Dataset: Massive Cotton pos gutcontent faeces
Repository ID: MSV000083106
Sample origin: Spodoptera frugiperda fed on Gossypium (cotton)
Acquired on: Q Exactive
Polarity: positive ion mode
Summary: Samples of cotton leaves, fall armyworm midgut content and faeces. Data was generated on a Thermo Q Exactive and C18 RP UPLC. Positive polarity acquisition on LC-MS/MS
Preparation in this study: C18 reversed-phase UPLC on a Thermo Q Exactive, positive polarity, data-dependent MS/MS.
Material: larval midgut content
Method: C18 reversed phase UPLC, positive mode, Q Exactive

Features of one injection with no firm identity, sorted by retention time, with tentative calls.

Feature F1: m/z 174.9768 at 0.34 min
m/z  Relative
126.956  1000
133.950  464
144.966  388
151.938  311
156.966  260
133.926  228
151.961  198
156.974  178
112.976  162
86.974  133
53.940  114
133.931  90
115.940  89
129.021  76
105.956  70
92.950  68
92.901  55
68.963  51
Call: Likely inorganic or metal-containing ion. Estimated probability 0.80.

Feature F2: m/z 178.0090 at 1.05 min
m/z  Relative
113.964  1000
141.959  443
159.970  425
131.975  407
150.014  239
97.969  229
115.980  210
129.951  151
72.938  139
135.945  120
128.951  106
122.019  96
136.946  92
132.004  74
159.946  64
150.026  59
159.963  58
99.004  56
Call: Likely inorganic or metal-containing ion. Estimated probability 0.80.

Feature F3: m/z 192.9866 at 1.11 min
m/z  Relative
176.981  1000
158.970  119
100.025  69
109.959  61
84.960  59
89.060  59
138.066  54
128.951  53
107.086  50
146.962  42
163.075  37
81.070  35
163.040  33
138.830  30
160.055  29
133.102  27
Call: Likely inorganic or metal-containing ion. Estimated probability 0.80.

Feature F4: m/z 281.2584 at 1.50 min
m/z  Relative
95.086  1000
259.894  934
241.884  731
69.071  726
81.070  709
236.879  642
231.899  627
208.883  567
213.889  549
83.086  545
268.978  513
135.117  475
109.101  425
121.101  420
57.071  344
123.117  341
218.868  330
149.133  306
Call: Fragments with one fitting formula: 149.133 C11H17+, 135.117 C10H15+, 123.117 C9H15+, 121.101 C9H13+, 109.101 C8H13+, 95.086 C7H11+, 83.086 C6H11+, 81.070 C6H9+, 69.071 C5H9+, 57.071 C4H9+. No formula scored well. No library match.

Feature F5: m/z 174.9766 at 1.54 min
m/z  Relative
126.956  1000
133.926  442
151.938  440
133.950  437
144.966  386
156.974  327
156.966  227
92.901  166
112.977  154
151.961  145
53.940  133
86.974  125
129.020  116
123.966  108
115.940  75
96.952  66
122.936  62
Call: Likely inorganic or metal-containing ion. Estimated probability 0.80.

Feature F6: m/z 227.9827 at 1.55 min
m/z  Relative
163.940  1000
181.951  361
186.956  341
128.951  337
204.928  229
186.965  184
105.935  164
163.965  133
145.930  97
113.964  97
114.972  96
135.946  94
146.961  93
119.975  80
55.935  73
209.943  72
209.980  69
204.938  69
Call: Likely inorganic or metal-containing ion. Estimated probability 0.80.

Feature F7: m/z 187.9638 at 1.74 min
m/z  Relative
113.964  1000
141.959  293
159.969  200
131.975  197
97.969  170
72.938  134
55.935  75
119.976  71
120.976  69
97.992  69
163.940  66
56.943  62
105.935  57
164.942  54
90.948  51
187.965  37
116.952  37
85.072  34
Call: Likely inorganic or metal-containing ion. Estimated probability 0.80.

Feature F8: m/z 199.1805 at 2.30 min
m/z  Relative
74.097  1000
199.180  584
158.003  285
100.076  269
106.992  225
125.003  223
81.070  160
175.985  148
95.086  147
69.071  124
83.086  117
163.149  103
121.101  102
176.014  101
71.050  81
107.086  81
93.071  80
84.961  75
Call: Ion C11H23N2O+, likely [M+H]+ of C11H22N2O; structure open. Estimated probability 0.80.
Candidates for C11H22N2O [M+H]+, with the chance of each: 0.35 3-cyclohexyl-1,1-diethylurea, CCN(CC)C(=O)NC1CCCCC1 | 0.65 none of these
Fragment ions: m/z 199.180 precursor | m/z 121.101 C9H13+ loss of C2H10N2O | m/z 107.086 C8H11+ loss of C3H12N2O | m/z 100.076 C5H10NO+ loss of C6H13N | m/z 95.086 C7H11+ | m/z 93.071 C7H9+ | m/z 83.086 C6H11+ | m/z 81.070 C6H9+ | m/z 74.097 C4H12N+ | m/z 71.050 C4H7O+ | m/z 69.071 C5H9+

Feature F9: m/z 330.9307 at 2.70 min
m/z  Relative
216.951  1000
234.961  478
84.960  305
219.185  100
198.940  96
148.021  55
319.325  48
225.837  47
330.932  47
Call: Likely inorganic or metal-containing ion. Estimated probability 0.80.

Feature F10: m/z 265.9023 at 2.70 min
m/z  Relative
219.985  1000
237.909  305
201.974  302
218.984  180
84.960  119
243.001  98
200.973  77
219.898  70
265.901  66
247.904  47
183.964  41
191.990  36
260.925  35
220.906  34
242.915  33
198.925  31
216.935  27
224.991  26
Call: Likely inorganic or metal-containing ion. Estimated probability 0.80.

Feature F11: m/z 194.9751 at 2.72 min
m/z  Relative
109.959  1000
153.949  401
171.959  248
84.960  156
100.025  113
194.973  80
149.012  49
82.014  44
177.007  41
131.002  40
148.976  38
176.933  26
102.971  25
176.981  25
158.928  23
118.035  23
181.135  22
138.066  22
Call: Likely inorganic or metal-containing ion. Estimated probability 0.80.

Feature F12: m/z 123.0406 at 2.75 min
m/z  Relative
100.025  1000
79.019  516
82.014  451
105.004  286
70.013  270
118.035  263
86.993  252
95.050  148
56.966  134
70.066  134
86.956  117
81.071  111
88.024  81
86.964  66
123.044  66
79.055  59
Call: Probably not a sample metabolite as such: magnesium adduct ion, MgC4H7N2O+. Estimated probability 0.87.

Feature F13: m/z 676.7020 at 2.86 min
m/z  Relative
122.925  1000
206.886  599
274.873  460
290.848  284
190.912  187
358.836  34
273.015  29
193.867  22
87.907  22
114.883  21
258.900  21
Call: Likely inorganic or metal-containing ion. Estimated probability 0.80.

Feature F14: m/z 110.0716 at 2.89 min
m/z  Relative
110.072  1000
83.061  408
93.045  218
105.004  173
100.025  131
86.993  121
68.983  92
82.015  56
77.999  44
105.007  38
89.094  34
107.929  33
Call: Ion C5H8N3+, likely [M+H]+ of C5H7N3; structure open. A better scan would help confirm this. Estimated probability 0.80.
Fragment ions: m/z 110.072 precursor | m/z 93.045 C5H5N2+ loss of NH3 | m/z 83.061 C4H7N2+ loss of HCN

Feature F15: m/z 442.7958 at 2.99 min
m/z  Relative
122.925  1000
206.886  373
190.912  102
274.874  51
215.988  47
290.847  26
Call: Likely inorganic or metal-containing ion. Estimated probability 0.80.

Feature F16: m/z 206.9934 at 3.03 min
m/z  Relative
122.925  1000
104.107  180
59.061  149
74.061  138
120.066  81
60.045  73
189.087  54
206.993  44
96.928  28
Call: No formula scored well. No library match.

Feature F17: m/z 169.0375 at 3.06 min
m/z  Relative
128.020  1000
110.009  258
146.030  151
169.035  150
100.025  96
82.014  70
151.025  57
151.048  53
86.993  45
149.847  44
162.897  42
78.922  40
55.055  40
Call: Ion formula C5H10KN2O2+; adduct and structure open. This ion alone may not settle the call. Much of the strong signal is not assigned to this ion.

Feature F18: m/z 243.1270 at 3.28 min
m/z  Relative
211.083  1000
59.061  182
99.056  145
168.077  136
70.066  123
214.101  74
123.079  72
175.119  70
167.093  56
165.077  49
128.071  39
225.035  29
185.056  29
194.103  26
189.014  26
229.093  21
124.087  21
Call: Fragments with one fitting formula: 99.056 C4H7N2O+, 70.066 C4H8N+, 59.061 C2H7N2+. No formula scored well. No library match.

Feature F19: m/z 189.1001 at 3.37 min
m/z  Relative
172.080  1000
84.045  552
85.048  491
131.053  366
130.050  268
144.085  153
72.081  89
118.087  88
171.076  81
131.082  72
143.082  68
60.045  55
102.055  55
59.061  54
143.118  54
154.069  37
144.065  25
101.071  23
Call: Fragments with one fitting formula: 143.082 C6H11N2O2+, 131.082 C5H11N2O2+, 130.050 C5H8NO3+, 118.087 C5H12NO2+, 102.055 C4H8NO2+, 84.045 C4H6NO+, 72.081 C4H10N+, 60.045 C2H6NO+, 59.061 C2H7N2+. Possible markers: 84.045 (glutamate or glutamine fragment). No formula scored well. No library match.

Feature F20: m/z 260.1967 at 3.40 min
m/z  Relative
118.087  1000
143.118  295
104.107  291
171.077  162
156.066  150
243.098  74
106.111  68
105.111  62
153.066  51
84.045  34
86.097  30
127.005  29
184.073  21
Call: Best ion formula, uncertain: C12H26N3O3+. Estimated probability 0.65.
Fragment ions: m/z 143.118 C7H15N2O+ | m/z 118.087 C5H12NO2+ | m/z 104.107 C5H14NO+

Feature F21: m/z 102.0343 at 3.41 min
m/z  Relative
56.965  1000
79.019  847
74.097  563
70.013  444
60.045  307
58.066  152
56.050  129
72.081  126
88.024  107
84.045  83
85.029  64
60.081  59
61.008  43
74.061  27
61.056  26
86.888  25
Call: No formula scored well. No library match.

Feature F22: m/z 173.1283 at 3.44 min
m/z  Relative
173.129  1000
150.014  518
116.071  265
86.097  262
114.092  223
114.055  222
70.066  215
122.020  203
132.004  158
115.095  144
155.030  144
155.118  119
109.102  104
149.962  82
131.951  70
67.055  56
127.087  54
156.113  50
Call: Ion C8H17N2O2+, likely [M+H]+ of C8H16N2O2; structure open.

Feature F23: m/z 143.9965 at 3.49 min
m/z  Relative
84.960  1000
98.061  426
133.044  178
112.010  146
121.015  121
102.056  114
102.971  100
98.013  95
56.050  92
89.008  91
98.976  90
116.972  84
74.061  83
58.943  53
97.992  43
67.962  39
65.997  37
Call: No formula scored well. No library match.

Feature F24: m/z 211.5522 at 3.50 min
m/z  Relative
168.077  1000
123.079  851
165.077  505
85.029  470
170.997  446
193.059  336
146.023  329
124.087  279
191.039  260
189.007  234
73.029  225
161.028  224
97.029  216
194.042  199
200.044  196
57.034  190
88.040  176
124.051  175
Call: No formula scored well. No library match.

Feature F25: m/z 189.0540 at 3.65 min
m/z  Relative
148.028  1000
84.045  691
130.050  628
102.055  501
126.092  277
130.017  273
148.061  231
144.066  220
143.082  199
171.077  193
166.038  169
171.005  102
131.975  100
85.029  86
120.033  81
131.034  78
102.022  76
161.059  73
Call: Fragments with one fitting formula: 126.092 C7H12NO+, 85.029 C4H5O2+, 84.045 C4H6NO+. Possible markers: 84.045 (glutamate or glutamine fragment). No formula scored well. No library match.
